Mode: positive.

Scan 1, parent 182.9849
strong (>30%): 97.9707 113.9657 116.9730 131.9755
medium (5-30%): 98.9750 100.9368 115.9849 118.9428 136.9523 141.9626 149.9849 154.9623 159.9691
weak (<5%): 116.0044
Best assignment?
Reads as inorganic or metal-containing ion. Confidence 0.80. Elutes at 758 s.

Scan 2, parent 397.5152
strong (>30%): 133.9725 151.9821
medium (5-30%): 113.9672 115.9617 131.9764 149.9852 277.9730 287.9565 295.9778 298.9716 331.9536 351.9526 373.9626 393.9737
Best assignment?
Reads as inorganic or metal-containing ion. Confidence 0.80. Elutes at 770 s.

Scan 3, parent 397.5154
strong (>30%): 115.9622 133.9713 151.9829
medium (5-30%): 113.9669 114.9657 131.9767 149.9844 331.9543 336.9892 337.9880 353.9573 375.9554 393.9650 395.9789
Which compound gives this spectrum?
Reads as inorganic or metal-containing ion. Confidence 0.80. Elutes at 772 s.

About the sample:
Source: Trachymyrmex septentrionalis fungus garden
Mass spectrometer: maXis
Time: day 2
Treatment: PBS control
Extract: dichloromethane:methanol 2:1
Material: fungus garden
Project: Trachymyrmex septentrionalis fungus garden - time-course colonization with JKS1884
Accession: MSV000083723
